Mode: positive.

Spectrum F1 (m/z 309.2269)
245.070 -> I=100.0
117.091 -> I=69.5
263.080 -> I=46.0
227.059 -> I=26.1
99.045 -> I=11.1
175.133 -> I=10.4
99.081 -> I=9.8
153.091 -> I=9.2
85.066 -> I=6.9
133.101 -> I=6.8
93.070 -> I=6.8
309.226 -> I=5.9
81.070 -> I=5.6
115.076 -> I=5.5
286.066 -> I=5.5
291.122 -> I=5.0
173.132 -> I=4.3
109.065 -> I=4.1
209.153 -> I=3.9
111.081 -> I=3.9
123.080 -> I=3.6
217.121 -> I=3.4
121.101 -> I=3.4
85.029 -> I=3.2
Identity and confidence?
Likely formula C15H32O6 ([M+H]+, ion C15H33O6+). Much of the strong signal is not assigned to this ion. RT = 5.3 min

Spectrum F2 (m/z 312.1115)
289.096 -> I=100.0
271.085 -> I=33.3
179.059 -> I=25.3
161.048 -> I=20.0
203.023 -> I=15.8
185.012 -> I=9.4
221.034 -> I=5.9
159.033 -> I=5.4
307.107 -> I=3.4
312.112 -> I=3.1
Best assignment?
Probably not a sample metabolite as such: calcium adduct ion, CaC13H22NO5+. Estimated probability 0.62. RT = 5.3 min

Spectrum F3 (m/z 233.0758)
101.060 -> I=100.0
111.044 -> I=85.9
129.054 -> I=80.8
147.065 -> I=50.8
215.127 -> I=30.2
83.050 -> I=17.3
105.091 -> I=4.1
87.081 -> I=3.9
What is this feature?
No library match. No confident formula. Small ions: 129.054 C6H9O3+, 101.060 C5H9O2+. RT = 5.3 min

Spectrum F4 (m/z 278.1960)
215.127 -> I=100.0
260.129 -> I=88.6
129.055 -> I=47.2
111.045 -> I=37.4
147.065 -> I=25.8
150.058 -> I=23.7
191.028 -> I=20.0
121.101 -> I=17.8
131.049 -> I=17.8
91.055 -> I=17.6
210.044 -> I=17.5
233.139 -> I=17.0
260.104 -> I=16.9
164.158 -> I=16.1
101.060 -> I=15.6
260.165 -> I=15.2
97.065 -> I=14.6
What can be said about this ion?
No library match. No confident formula. Neutral losses: C2H7N to 233.139. Small ions: 147.065 C6H11O4+, 121.101 C9H13+, 101.060 C5H9O2+, 91.055 C7H7+. RT = 5.2 min

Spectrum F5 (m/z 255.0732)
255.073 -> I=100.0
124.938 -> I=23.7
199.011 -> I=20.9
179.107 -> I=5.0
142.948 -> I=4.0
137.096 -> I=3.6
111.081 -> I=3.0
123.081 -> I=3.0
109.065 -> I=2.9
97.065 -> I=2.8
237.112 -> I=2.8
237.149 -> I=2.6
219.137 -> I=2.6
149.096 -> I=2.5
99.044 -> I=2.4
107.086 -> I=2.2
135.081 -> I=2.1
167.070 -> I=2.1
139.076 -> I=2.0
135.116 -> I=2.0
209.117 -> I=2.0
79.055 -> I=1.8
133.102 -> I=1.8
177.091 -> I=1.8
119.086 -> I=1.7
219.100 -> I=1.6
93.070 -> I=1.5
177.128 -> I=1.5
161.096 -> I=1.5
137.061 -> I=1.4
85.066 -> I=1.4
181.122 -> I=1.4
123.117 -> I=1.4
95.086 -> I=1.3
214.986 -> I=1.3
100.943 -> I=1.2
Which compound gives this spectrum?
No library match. No confident formula. Neutral losses: C4H8 to 199.011. Small ions: 139.076 C8H11O2+, 135.081 C9H11O+, 123.081 C8H11O+, 119.086 C9H11+, 109.065 C7H9O+, 107.086 C8H11+, 99.044 C5H7O2+, 97.065 C6H9O+, 93.070 C7H9+. RT = 5.2 min

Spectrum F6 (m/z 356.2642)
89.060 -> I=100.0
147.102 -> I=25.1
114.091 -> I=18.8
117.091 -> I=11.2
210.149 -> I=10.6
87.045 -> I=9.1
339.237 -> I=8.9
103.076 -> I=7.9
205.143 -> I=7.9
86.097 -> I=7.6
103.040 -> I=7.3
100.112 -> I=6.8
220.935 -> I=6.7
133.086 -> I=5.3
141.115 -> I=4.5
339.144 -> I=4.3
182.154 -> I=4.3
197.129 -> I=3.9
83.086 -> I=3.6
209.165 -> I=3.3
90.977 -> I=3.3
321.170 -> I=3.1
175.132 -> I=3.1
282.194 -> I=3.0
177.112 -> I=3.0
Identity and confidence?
Best ion formula, uncertain: C16H38NO7+. Class: Organooxygen compounds. Estimated probability 0.60. RT = 5.1 min.
Annotated peaks: 86.097 = C5H12N+; 87.045 = C4H7O2+; 89.060 = C4H9O2+; 100.112 = C6H14N+; 103.040 = C4H7O3+; 103.076 = C5H11O2+; 114.091 = C6H12NO+; 117.091 = C6H13O2+; 133.086 = C6H13O3+; 147.102 = C7H15O3+; 182.154 = C11H20NO+; 339.237 = C16H35O7+

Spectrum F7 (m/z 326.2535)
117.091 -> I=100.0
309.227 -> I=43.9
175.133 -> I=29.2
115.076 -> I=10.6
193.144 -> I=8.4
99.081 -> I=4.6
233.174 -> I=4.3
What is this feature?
[M+NH4]+ of C15H32O6; a weak lead is PPG (5), CC(O)COC(C)COC(C)COC(C)COC(C)CO or something close to it. Class: Organooxygen compounds. Estimated probability 0.57. RT = 5.4 min.
Annotated peaks: 99.081 = C6H11O+; 115.076 = C6H11O2+; 117.091 = C6H13O2+; 175.133 = C9H19O3+; 193.144 = C9H21O4+; 309.227 = C15H33O6+
Ranked candidates for C15H32O6 [M+NH4]+: 0.33 PPG (5), CC(O)COC(C)COC(C)COC(C)COC(C)CO; 0.22 OCCCOCCCOCCCOCCCOCCCO; 0.06 CC(O)COCC(C)OCC(C)OCC(C)OCC(C)O (in silico); 0.04 CC(O)COC(C)COCC(C)OCC(C)OCC(C)O; 0.03 CC(O)COCC(C)OC(C)COCC(C)OC(C)CO; 0.32 other

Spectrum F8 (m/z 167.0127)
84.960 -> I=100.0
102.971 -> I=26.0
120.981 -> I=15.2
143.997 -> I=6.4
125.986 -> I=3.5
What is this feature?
Likely inorganic or metal-containing ion. Estimated probability 0.80. RT = 5.1 min

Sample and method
Instrument: Q Exactive
Method: C18 reverse phase, Q Exactive
Run type: blank
Title: DOM samples from Aruba 2019
Repository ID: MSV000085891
